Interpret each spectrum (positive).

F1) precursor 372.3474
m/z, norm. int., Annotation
57.0704, 2, 
71.0857, 2, 
73.0465, 2, 
86.0967, 3, 
91.0574, 3, 
259.0570, 6, 
260.0619, 10, 
283.2631, 100, C18H35O2+
286.0103, 3, 
356.0710, 2, 
372.3498, 30, C22H46NO3+ (precursor)
Which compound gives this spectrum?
Likely 2-hexadecanoyloxyethyl-(2-hydroxyethyl)-dimethylazanium, CCCCCCCCCCCCCCCC(=O)OCC[N+](C)(C)CCO or a close isomer (C22H46NO3, [M]+). The spectrum may be mixed. RT = 887 s Energy setting: 32.
Ranked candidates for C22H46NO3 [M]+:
  2-hexadecanoyloxyethyl-(2-hydroxyethyl)-dimethylazanium, CCCCCCCCCCCCCCCC(=O)OCC[N+](C)(C)CCO: 0.71
  something else: 0.29

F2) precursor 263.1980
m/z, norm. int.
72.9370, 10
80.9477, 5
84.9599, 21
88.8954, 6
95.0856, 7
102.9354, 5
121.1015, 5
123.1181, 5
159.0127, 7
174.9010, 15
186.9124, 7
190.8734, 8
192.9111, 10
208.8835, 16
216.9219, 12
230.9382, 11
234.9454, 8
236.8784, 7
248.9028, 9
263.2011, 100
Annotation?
Small ions: 95.0856 C7H11+. The spectrum may be mixed. RT = 887 s Energy setting: 32.

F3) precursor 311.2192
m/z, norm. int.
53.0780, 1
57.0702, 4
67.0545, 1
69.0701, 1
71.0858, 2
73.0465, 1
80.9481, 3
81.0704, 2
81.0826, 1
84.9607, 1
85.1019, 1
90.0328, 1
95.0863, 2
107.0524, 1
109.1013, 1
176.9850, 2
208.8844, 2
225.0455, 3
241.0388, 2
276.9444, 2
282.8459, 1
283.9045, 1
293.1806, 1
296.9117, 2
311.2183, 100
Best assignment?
Best ion formula, uncertain: C16H32NaO4+. A better scan would help confirm this. RT = 888 s Energy setting: 32.

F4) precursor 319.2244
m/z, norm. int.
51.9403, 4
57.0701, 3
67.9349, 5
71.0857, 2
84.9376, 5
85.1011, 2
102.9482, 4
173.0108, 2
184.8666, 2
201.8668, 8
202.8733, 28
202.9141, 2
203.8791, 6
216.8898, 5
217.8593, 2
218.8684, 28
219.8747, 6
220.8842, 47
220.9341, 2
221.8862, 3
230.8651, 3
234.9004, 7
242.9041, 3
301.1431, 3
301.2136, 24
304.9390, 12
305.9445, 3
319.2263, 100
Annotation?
Best ion formula, uncertain: C18H32NaO3+. This ion alone may not settle the call. RT = 889 s Energy setting: 32.

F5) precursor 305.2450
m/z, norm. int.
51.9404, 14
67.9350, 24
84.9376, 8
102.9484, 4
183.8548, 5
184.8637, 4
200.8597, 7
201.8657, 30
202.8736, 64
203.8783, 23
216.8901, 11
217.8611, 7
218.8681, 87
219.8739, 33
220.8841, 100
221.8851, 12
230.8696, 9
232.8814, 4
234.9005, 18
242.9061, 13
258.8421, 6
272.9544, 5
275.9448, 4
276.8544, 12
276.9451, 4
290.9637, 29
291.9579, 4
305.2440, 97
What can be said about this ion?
The ion is C18H34NaO2+. This ion alone may not settle the call. Some main peaks are unassigned, so the spectrum may be mixed. The spectrum may be mixed. RT = 889 s Energy setting: 32.

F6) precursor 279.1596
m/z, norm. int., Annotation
57.0705, 7, C4H9+
67.0545, 22, C5H7+
69.0702, 4, 
72.9375, 4, 
81.0700, 33, C6H9+
84.9601, 9, 
93.0704, 4, C7H9+
95.0857, 40, C7H11+
107.0858, 5, C8H11+
109.1015, 18, C8H13+
121.1018, 5, C9H13+
123.1178, 11, C9H15+
131.0862, 4, 
135.1174, 7, C10H15+
137.1337, 7, 
149.0236, 100, C8H5O3+
173.1313, 5, 
186.9927, 7, 
195.1385, 5, C12H19O2+
205.0023, 6, 
208.8833, 7, 
217.0024, 9, 
232.9269, 4, 
233.0713, 4, 
235.0120, 12, 
247.0128, 7, 
261.2253, 5, 
265.0264, 7, 
Identity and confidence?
Ion C16H23O4+, likely [M+H]+ of C16H22O4; structure open. The spectrum may be mixed. RT = 887 s Energy setting: 32.
Ranked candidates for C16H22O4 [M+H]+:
  Dibutyl phthalate, CCCCOC(=O)c1ccccc1C(=O)OCCCC: 0.23
  Diisobutyl phthalate, CC(C)COC(=O)c1ccccc1C(=O)OCC(C)C: 0.07
  something else: 0.70

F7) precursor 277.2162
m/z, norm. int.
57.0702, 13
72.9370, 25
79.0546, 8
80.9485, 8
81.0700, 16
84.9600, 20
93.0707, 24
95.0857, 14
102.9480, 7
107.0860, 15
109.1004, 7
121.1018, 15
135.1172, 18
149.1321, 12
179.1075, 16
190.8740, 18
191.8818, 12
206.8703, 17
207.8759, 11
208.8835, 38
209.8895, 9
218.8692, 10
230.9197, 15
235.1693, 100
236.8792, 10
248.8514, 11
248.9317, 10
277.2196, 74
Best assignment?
Losses from the precursor: C3H6 to 235.1693. Small ions: 149.1321 C11H17+, 135.1172 C10H15+, 121.1018 C9H13+, 107.0860 C8H11+, 95.0857 C7H11+, 81.0700 C6H9+, 79.0546 C6H7+, 57.0702 C4H9+. The spectrum may be mixed. RT = 887 s Energy setting: 32.

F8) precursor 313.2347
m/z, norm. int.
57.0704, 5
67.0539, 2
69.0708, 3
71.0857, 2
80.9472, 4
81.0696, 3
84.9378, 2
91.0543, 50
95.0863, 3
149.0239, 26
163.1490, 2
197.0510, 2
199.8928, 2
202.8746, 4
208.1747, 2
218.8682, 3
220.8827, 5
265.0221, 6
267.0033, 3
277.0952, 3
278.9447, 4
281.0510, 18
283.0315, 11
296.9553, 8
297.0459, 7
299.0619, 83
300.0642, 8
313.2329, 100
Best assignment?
Small ions: 91.0543 C7H7+, 57.0704 C4H9+. Commonly read as 91.0543 (benzyl or tropylium), though other structures fit. The spectrum may be mixed. RT = 888 s Energy setting: 32.

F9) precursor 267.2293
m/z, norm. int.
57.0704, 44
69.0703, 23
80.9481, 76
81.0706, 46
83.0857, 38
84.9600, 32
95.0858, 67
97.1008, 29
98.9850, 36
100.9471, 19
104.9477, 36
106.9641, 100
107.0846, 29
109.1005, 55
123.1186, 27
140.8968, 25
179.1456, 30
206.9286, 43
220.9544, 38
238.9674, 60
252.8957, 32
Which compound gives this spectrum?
Small ions: 57.0704 C4H9+. The spectrum may be mixed. RT = 889 s Energy setting: 32.

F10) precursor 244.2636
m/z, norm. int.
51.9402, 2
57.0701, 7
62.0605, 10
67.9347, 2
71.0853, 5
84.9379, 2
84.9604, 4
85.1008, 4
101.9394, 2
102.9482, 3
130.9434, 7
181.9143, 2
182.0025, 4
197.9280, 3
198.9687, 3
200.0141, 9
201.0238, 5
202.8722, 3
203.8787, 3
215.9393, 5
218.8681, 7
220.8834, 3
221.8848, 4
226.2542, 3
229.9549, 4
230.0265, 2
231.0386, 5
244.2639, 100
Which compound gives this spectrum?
Ion C15H34NO+, likely [M+H]+ of C15H33NO; structure open. RT = 889 s Energy setting: 32.

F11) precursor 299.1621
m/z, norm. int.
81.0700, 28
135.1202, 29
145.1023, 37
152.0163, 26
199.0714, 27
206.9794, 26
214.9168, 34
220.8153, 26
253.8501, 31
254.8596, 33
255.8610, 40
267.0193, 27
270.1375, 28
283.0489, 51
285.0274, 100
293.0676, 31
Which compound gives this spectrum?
Best ion formula, uncertain: C12H28O6P+. A better scan would help confirm this. RT = 888 s Energy setting: 32.

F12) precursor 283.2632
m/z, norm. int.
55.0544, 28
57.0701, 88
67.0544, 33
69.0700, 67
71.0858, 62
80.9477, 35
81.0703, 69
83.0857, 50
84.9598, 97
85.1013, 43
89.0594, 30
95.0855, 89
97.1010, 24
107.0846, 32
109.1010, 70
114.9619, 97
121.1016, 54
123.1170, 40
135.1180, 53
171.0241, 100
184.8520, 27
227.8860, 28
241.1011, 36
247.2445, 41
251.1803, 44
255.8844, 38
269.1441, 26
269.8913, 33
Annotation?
The ion is C18H35O2+. May be an in-source fragment. The spectrum may be mixed. RT = 889 s Energy setting: 32.

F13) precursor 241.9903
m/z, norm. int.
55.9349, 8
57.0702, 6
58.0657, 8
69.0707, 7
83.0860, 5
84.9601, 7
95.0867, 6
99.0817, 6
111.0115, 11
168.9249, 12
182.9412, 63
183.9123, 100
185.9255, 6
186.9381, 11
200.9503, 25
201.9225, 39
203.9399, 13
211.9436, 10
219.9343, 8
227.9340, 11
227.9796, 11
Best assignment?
Reads as inorganic or metal-containing ion. RT = 886 s Energy setting: 32.

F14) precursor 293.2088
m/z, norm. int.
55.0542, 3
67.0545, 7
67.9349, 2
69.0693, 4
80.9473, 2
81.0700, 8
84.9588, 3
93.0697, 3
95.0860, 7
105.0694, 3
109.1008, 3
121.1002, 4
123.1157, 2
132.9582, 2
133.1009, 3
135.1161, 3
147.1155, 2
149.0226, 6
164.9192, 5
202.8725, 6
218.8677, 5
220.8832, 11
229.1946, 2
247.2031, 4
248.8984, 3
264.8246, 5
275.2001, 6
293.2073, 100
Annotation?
Best ion formula, uncertain: C16H30NaO3+. This ion alone may not settle the call. The spectrum may be mixed. RT = 888 s Energy setting: 32.

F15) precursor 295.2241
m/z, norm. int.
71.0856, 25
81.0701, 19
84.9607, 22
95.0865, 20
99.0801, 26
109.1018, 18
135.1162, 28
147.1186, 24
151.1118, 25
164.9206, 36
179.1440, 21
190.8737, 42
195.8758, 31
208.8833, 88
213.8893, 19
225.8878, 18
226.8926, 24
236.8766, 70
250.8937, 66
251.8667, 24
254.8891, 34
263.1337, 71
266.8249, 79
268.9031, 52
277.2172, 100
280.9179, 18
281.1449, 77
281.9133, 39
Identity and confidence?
Small ions: 99.0801 C6H11O+, 81.0701 C6H9+, 71.0856 C5H11+. The spectrum may be mixed. RT = 889 s Energy setting: 32.

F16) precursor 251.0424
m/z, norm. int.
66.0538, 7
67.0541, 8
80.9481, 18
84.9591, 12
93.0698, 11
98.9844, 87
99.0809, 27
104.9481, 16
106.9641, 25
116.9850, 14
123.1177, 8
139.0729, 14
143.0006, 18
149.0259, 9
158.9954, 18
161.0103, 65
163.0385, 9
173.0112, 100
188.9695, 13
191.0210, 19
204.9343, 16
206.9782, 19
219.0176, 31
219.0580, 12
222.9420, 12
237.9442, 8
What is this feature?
Reads as metal adduct ion. The spectrum may be mixed. RT = 888 s Energy setting: 32.

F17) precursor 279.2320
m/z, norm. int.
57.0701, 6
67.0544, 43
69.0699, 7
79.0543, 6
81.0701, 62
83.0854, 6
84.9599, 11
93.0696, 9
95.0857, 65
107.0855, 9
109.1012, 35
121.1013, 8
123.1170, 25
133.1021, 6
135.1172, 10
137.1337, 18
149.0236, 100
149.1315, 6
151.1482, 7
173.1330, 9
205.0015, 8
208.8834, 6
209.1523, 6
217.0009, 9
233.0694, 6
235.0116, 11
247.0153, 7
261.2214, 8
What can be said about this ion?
Small ions: 151.1482 C11H19+, 135.1172 C10H15+, 123.1170 C9H15+, 121.1013 C9H13+, 109.1012 C8H13+, 107.0855 C8H11+, 95.0857 C7H11+, 93.0696 C7H9+, 83.0854 C6H11+, 81.0701 C6H9+, 79.0543 C6H7+, 69.0699 C5H9+, 67.0544 C5H7+, 57.0701 C4H9+. RT = 889 s Energy setting: 32.

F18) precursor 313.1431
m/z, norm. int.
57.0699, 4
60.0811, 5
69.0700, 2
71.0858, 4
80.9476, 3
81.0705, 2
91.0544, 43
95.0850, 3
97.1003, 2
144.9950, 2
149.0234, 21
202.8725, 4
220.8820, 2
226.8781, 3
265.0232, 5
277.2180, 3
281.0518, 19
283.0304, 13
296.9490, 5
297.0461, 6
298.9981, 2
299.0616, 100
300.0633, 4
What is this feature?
Small ions: 91.0544 C7H7+, 60.0811 C3H10N+. Commonly read as 91.0544 (benzyl or tropylium), though other structures fit. The spectrum may be mixed. RT = 887 s Energy setting: 32.

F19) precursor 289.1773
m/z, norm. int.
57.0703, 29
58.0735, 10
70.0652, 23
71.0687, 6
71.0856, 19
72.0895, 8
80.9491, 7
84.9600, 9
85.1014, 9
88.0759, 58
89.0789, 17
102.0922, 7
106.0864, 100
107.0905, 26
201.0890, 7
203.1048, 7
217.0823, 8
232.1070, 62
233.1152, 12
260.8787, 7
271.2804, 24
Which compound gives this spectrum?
Small ions: 106.0864 C4H12NO2+, 88.0759 C4H10NO+, 85.1014 C6H13+, 71.0856 C5H11+, 70.0652 C4H8N+, 57.0703 C4H9+. Commonly read as 70.0652 (proline immonium), though other structures fit. The spectrum may be mixed. RT = 887 s Energy setting: 32.

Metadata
Source: Homo sapiens
Mass spectrometer: Thermo Q Exactive HF-X Orbitrap
Run type: standard
Material: NIST SRM 1950 blood plasma
Sample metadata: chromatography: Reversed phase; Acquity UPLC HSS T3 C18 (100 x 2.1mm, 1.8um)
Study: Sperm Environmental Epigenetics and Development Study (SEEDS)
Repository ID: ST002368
